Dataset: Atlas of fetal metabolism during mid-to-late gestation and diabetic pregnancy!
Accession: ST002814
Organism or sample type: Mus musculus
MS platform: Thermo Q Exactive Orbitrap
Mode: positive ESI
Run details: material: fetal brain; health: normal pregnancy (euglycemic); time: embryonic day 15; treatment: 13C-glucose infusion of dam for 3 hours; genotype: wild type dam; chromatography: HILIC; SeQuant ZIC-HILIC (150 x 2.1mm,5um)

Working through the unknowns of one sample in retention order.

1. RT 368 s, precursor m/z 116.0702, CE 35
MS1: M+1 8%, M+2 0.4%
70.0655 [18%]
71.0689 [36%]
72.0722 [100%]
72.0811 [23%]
Best ion formula, uncertain: C5H10NO2+. Possibly formed in the source. Some main peaks are unassigned, so the spectrum may be mixed.

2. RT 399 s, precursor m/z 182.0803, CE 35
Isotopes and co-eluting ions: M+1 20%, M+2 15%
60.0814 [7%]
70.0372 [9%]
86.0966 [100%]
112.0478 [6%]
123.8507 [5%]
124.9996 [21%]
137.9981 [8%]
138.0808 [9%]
Best ion formula, uncertain: C9H12NO3+. This scan alone may not settle the call.

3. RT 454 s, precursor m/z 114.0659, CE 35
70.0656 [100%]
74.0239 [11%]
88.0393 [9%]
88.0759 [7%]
C4H8N3O+; most likely C4H7N3O as [M+H]+. No structure assigned.
